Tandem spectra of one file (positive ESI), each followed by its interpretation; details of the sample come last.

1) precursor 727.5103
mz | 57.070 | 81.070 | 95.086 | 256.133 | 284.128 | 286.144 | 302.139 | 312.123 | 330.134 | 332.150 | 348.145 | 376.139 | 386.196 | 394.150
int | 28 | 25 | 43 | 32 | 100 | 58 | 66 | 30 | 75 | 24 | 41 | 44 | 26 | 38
assignment | C4H9+ | C6H9+ | C7H11+ | C16H18NO2+ | C17H18NO3+ | C17H20NO3+ | C17H20NO4+ | C18H18NO4+ | C18H20NO5+ | C18H22NO5+ | C18H22NO6+ | C19H22NO7+ | C22H28NO5+ | C19H24NO8+
Best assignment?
Tentative composition C39H71N2O10+. This ion alone may not settle the call. Estimated probability 0.52. Observed at 7.0 min.

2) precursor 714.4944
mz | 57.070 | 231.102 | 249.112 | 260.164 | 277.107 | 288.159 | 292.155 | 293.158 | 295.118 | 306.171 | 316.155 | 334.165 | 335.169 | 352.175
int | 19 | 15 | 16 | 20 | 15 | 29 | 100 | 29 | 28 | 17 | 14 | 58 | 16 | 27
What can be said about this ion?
Fragments with one fitting formula: 57.070 C4H9+. Observed at 7.0 min.

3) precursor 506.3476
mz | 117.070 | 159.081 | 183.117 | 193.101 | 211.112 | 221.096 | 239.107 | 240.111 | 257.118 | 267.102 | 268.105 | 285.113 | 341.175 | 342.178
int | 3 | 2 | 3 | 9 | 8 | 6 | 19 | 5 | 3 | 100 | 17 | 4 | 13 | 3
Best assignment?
Tentative composition C27H49NNaO6+. This ion alone may not settle the call. Observed at 7.0 min.

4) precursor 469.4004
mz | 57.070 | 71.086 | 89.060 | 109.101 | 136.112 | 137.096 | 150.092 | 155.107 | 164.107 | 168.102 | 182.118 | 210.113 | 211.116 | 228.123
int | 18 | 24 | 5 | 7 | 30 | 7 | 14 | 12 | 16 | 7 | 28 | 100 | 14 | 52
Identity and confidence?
Ranked ion formulas (unconfirmed): C27H53N2O4+ 0.74. Assuming C27H53N2O4+: peaks explained: 228.123 C11H18NO4+, 210.113 C11H16NO3+, 182.118 C10H16NO2+, 168.102 C9H14NO2+, 164.107 C10H14NO+, 155.107 C9H15O2+, 150.092 C9H12NO+, 137.096 C9H13O+, 136.112 C9H14N+, 109.101 C8H13+, 71.086 C5H11+, 57.070 C4H9+. Observed at 7.1 min.

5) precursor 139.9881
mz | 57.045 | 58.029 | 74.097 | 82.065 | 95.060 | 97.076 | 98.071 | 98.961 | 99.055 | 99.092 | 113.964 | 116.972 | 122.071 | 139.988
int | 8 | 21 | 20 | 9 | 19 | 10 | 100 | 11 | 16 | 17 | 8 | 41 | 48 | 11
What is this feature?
No confident match or formula. Observed at 7.1 min.

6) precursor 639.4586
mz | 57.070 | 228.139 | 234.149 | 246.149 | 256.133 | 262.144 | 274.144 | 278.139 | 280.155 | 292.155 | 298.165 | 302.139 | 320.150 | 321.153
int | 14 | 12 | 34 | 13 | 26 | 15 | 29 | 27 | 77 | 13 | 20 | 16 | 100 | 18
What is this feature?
Ranked ion formulas (unconfirmed): C35H63N2O8+ 0.79. Assuming C35H63N2O8+: main product ions: 320.150 C17H22NO5+, 302.139 C17H20NO4+, 298.165 C15H24NO5+, 292.155 C16H22NO4+, 280.155 C15H22NO4+, 278.139 C15H20NO4+, 274.144 C16H20NO3+, 262.144 C15H20NO3+, 256.133 C16H18NO2+, 246.149 C15H20NO2+, 234.149 C14H20NO2+, 228.139 C15H18NO+, 57.070 C4H9+. Observed at 7.0 min.

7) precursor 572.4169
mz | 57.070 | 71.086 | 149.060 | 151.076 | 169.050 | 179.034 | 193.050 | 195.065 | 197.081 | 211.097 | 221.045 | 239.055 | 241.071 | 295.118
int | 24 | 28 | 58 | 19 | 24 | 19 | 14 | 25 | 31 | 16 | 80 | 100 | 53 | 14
assignment | C4H9+ | C5H11+ | C9H9O2+ | C9H11O2+ | C8H9O4+ | C9H7O4+ | C10H9O4+ | C10H11O4+ | C10H13O4+ | C11H15O4+ | C11H9O5+ | C11H11O6+ | C11H13O6+ | C15H19O6+
Annotation?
Tentative composition C31H58NO8+. Estimated probability 0.63. Observed at 7.1 min.

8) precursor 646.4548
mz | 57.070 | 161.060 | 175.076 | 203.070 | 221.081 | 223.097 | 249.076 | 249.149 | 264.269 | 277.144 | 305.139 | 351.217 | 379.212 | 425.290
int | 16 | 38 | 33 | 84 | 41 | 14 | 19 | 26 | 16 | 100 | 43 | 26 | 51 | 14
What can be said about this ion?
Fragments with one fitting formula: 57.070 C4H9+. Observed at 7.1 min.

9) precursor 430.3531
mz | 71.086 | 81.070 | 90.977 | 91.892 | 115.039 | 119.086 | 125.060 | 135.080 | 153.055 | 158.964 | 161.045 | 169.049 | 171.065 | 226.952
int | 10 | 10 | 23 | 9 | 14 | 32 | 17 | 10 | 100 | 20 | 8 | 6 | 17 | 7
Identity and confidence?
Fragments with one fitting formula: 161.045 C6H9O5+, 153.055 C8H9O3+, 135.080 C9H11O+, 125.060 C7H9O2+, 119.086 C9H11+, 115.039 C5H7O3+, 81.070 C6H9+, 71.086 C5H11+. Observed at 6.9 min.

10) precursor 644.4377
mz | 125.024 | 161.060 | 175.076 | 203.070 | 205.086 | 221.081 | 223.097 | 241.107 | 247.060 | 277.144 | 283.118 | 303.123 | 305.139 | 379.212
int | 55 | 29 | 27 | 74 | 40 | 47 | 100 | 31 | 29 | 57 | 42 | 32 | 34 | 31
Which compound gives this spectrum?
Fragments with one fitting formula: 125.024 C6H5O3+. Observed at 7.1 min.

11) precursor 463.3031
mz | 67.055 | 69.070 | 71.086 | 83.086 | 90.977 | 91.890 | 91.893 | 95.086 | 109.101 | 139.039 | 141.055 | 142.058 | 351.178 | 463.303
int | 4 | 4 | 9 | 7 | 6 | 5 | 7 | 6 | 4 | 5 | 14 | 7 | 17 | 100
assignment | C5H7+ | C5H9+ | C5H11+ | C6H11+ | - | - | - | C7H11+ | C8H13+ | C7H7O3+ | C7H9O3+ | - | C17H28NaO6+ loss of C8H16 | C25H44NaO6+ (precursor)
What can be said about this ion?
Tentative composition C25H44NaO6+. This ion alone may not settle the call. Estimated probability 0.59. Observed at 7.0 min.

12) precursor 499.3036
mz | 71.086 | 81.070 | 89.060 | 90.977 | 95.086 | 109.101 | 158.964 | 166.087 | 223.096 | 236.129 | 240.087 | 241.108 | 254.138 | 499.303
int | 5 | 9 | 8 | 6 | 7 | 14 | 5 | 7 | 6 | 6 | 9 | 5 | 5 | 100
assignment | C5H11+ | C6H9+ | - | - | C7H11+ | C8H13+ | - | - | C12H15O4+ | - | - | C12H17O5+ | - | C28H44NaO6+ (precursor)
What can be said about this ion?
C28H44NaO6+; most likely C28H44O6 as [M+Na]+. No structure assigned. This ion alone may not settle the call. Estimated probability 0.85. Observed at 6.9 min.

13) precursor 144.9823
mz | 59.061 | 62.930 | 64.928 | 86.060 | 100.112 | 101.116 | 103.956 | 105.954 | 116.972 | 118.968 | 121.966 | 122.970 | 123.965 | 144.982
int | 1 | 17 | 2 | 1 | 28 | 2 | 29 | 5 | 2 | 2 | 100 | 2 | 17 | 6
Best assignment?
Likely inorganic or metal-containing ion. Estimated probability 0.80. Observed at 6.9 min.

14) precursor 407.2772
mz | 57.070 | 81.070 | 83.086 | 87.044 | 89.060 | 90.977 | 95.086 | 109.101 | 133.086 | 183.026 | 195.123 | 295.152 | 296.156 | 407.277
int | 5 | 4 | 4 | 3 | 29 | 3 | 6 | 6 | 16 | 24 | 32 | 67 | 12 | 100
assignment | C4H9+ | C6H9+ | C6H11+ | C4H7O2+ | - | - | C7H11+ | C8H13+ | - | C6H8NaO5+ | C8H19O5+ | C14H24NaO5+ loss of C8H16 | - | C22H40NaO5+ (precursor)
Best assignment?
C22H40NaO5+; most likely C22H40O5 as [M+Na]+. No structure assigned. This ion alone may not settle the call. Estimated probability 0.87. Observed at 6.9 min.

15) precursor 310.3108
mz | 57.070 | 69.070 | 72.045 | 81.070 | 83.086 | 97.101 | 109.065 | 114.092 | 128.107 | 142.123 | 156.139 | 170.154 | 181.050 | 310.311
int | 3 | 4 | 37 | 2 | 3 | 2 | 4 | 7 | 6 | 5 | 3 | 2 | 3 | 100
assignment | C4H9+ | C5H9+ | C3H6NO+ | C6H9+ | C6H11+ | C7H13+ | C7H9O+ | C6H12NO+ loss of C14H28 | C7H14NO+ loss of C13H26 | C8H16NO+ loss of C12H24 | C9H18NO+ loss of C11H22 | C10H20NO+ loss of C10H20 | - | C20H40NO+ (precursor)
Annotation?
Probably FA 18:1 amide of dimethylamine, C20H39NO, as [M+H]+. Estimated probability 0.73. Observed at 7.1 min.

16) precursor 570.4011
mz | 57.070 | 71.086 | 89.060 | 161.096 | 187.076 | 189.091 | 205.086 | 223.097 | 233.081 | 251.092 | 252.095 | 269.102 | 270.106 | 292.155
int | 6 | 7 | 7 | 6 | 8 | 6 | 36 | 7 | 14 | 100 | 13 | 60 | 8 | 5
assignment | C4H9+ | C5H11+ | - | C11H13O+ | C12H11O2+ | C12H13O2+ | C12H13O3+ | C12H15O4+ | C13H13O4+ | C13H15O5+ | - | C13H17O6+ | - | C16H22NO4+
Identity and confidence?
C31H56NO8+; most likely C31H52O8 as [M+NH4]+. No structure assigned. Estimated probability 0.73. Observed at 6.9 min.

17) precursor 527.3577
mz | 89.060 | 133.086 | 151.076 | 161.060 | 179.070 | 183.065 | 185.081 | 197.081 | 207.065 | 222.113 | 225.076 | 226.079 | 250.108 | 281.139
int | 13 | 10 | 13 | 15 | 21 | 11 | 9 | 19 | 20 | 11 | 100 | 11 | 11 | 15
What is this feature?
Fragments with one fitting formula: 151.076 C9H11O2+, 133.086 C6H13O3+, 89.060 C4H9O2+. Observed at 7.0 min.

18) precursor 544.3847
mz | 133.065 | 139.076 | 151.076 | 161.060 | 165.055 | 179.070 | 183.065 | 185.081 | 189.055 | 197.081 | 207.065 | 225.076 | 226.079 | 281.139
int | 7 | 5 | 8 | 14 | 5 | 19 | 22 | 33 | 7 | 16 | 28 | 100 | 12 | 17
assignment | C9H9O+ | C8H11O2+ | C9H11O2+ | C10H9O2+ | C9H9O3+ | C10H11O3+ | C9H11O4+ | C9H13O4+ | C11H9O3+ | C10H13O4+ | C11H11O4+ | C11H13O5+ | - | C15H21O5+
What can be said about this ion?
C29H54NO8+; most likely C29H50O8 as [M+NH4]+. No structure assigned. A better scan would help confirm this. Estimated probability 0.73. Observed at 7.0 min.

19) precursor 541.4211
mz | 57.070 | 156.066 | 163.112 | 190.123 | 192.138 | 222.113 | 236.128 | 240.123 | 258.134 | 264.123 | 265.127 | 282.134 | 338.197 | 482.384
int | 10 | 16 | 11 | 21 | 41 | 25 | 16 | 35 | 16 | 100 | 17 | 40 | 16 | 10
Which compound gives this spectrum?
Ranked ion formulas (unconfirmed): C30H57N2O6+ 0.57. Assuming C30H57N2O6+: main product ions: 482.384 C28H52NO5+, 282.134 C14H20NO5+, 264.123 C14H18NO4+, 258.134 C12H20NO5+, 240.123 C12H18NO4+, 236.128 C13H18NO3+, 222.113 C12H16NO3+, 192.138 C12H18NO+, 190.123 C12H16NO+, 163.112 C11H15O+, 156.066 C7H10NO3+, 57.070 C4H9+. Observed at 7.1 min.

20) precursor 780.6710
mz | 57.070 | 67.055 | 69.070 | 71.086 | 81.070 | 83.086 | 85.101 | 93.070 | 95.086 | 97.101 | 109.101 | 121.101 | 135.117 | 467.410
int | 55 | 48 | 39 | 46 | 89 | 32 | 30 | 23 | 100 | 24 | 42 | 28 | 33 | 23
assignment | C4H9+ | C5H7+ | C5H9+ | C5H11+ | C6H9+ | C6H11+ | C6H13+ | C7H9+ | C7H11+ | C7H13+ | C8H13+ | C9H13+ | C10H15+ | C29H55O4+
Which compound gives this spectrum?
C47H90NO7+; most likely C47H86O7 as [M+NH4]+. No structure assigned. Estimated probability 0.76. Observed at 7.1 min.

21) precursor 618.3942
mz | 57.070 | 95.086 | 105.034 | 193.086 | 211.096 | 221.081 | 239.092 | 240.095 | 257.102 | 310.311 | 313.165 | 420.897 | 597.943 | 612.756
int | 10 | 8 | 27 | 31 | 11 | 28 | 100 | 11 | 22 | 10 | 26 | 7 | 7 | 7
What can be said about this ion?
Fragments with one fitting formula: 95.086 C7H11+, 57.070 C4H9+. Observed at 6.9 min.

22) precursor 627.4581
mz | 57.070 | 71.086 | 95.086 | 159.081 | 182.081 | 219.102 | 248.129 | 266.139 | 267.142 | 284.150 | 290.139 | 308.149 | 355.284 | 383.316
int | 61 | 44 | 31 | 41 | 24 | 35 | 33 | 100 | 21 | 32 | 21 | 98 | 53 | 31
assignment | C4H9+ | C5H11+ | C7H11+ | C11H11O+ | C9H12NO3+ | C13H15O3+ | C14H18NO3+ | C14H20NO4+ | - | C14H22NO5+ | C16H20NO4+ | C16H22NO5+ | C21H39O4+ | C23H43O4+
What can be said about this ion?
C34H63N2O8+; most likely C34H59NO8 as [M+NH4]+. No structure assigned. Estimated probability 0.76. Observed at 6.9 min.

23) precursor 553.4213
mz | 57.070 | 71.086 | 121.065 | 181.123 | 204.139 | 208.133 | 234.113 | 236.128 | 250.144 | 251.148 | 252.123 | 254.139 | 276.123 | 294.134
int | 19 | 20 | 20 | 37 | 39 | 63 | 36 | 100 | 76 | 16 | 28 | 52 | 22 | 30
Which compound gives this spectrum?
Ranked ion formulas (unconfirmed): C31H57N2O6+ 0.86. If right, neutral C31H53NO6, [M+NH4]+. Assuming C31H57N2O6+: fragments: 294.134 C15H20NO5+, 276.123 C15H18NO4+, 254.139 C13H20NO4+, 252.123 C13H18NO4+, 250.144 C14H20NO3+, 236.128 C13H18NO3+, 234.113 C13H16NO3+, 208.133 C12H18NO2+, 204.139 C13H18NO+, 181.123 C11H17O2+, 121.065 C8H9O+, 71.086 C5H11+, 57.070 C4H9+. Observed at 7.0 min.

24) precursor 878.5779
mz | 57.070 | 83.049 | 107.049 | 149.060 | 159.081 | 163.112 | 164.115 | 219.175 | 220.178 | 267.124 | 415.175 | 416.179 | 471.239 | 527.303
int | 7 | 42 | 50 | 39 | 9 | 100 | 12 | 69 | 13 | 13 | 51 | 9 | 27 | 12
assignment | C4H9+ | C5H7O+ | C7H7O+ | C9H9O2+ | C11H11O+ | C11H15O+ | - | C15H23O+ | - | C14H19O5+ | C23H27O7+ | - | C27H35O7+ | C34H41NO4+•
Annotation?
C52H80NO10+; most likely C52H76O10 as [M+NH4]+. No structure assigned. A better scan would help confirm this. Estimated probability 0.71. Observed at 7.0 min.

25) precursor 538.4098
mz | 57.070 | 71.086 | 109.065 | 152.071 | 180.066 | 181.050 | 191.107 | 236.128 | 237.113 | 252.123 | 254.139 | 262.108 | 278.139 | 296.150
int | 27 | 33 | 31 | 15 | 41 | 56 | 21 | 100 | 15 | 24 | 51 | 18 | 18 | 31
assignment | C4H9+ | C5H11+ | C7H9O+ | C8H10NO2+ | C9H10NO3+ | C9H9O4+ | C12H15O2+ | C13H18NO3+ | C13H17O4+ | C13H18NO4+ | C13H20NO4+ | C14H16NO4+ | C15H20NO4+ | C15H22NO5+
What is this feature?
Tentative composition C31H56NO6+. Estimated probability 0.59. Observed at 6.9 min.

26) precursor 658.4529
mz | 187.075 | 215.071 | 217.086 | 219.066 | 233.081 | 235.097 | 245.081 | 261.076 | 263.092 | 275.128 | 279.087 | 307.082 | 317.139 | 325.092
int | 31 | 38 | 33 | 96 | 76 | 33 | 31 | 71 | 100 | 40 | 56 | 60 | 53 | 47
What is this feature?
Not annotated. Observed at 7.1 min.

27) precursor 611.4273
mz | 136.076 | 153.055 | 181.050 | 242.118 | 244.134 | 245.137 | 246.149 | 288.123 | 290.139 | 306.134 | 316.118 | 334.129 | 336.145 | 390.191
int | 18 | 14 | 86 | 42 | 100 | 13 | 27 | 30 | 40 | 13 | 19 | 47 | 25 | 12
assignment | C8H10NO+ | C8H9O3+ | C9H9O4+ | C15H16NO2+ | C15H18NO2+ | - | C15H20NO2+ | C16H18NO4+ | C16H20NO4+ | C16H20NO5+ | C17H18NO5+ | C17H20NO6+ | C17H22NO6+ | -
Identity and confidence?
Tentative composition C33H59N2O8+. This ion alone may not settle the call. Estimated probability 0.64. Observed at 6.9 min.

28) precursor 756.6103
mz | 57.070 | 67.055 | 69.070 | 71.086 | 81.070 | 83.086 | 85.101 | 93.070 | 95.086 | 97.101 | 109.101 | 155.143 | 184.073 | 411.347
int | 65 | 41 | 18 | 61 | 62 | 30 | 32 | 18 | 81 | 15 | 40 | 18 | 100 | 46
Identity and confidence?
Fragments with one fitting formula: 155.143 C10H19O+, 109.101 C8H13+, 97.101 C7H13+, 95.086 C7H11+, 93.070 C7H9+, 85.101 C6H13+, 83.086 C6H11+, 81.070 C6H9+, 71.086 C5H11+, 69.070 C5H9+, 67.055 C5H7+, 57.070 C4H9+. Observed at 6.9 min.

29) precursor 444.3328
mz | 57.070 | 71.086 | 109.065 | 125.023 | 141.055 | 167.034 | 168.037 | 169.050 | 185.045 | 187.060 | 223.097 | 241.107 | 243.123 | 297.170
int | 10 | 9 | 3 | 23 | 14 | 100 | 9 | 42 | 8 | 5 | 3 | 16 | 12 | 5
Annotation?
Fragments with one fitting formula: 169.050 C8H9O4+, 141.055 C7H9O3+, 125.023 C6H5O3+, 71.086 C5H11+, 57.070 C4H9+. Observed at 7.0 min.

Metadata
Organism: Mus musculus
Acquired on: Q Exactive
Sample: method: C18 positive mode DDA Q Exactive
Title: Maternal Infant Mouse Antibiotics
Accession: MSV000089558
